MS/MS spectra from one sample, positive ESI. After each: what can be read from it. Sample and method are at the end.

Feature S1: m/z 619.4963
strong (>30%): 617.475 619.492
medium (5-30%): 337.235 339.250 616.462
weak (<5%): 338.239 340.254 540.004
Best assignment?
Best ion formula, uncertain: C36H68NaO6+. Another ion of the same compound would help confirm this. tR 5.9 min.

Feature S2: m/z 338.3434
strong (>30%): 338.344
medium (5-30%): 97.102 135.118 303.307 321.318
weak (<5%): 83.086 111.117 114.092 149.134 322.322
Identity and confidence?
Probably FA 22:1 amide, C22H43NO, as [M+H]+. Confidence 0.77. tR 5.9 min.
Assigned peaks: 338.344: C22H44NO+ precursor | 321.318: C22H41O+ loss of NH3 | 303.307: C22H39+ loss of H2O + NH3 | 149.134: C11H17+ loss of C11H27NO | 135.118: C10H15+ | 114.092: C6H12NO+ | 111.117: C8H15+ | 97.102: C7H13+ | 83.086: C6H11+

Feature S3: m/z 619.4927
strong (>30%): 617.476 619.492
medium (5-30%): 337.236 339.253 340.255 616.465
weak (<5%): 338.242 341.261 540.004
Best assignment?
Best ion formula, uncertain: C36H68NaO6+. Another ion of the same compound would help confirm this. tR 5.9 min.

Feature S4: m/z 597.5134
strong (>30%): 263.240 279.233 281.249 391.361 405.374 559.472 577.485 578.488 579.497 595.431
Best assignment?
Ion formula C36H69O6+; adduct and structure open. A better scan would help confirm this. Confidence 0.91. tR 5.9 min.
Assigned peaks: 579.497: C36H67O5+ loss of H2O | 405.374: C27H49O2+ loss of C9H20O4 | 391.361: C26H47O2+ | 281.249: C18H33O2+ | 279.233: C18H31O2+

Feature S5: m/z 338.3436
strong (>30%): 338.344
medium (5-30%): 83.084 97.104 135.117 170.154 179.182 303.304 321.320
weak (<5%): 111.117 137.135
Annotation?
Ion formula C22H44NO+; adduct and structure open. Confidence 0.98. tR 5.9 min.
Assigned peaks: 338.344: C22H44NO+ precursor | 303.304: C22H39+ loss of H2O + NH3 | 179.182: C13H23+ loss of C9H21NO | 170.154: C10H20NO+ loss of C12H24 | 135.117: C10H15+ | 111.117: C8H15+ | 83.084: C6H11+

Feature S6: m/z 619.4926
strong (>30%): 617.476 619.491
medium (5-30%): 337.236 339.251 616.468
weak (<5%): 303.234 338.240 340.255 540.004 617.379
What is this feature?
Best ion formula, uncertain: C36H68NaO6+. Another ion of the same compound would help confirm this. tR 5.9 min.

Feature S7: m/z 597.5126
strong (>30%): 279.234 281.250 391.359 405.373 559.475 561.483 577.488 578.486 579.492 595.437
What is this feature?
Best ion formula, uncertain: C36H69O6+. A better scan would help confirm this. Confidence 0.76. tR 5.9 min.
Assigned peaks: 579.492: C36H67O5+ loss of H2O | 561.483: C36H65O4+ loss of 2 H2O | 405.373: C27H49O2+ loss of C9H20O4 | 391.359: C26H47O2+ | 281.250: C18H33O2+ | 279.234: C18H31O2+

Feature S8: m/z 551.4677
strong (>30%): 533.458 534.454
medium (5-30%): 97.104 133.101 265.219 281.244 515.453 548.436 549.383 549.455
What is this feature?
Best ion formula, uncertain: C34H63O5+. A better scan would help confirm this. tR 6.0 min.

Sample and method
Organism: Homo sapiens
Instrument: maXis
Preparation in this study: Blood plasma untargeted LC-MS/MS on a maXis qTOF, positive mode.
Time: 000 min after dosing
Clinical group: before antibiotics
Material: blood plasma
Method: LC-MS/MS positive mode maXis
Treatment: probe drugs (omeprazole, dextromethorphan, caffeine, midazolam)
Project: INN - Drug Metabolism Blood
MassIVE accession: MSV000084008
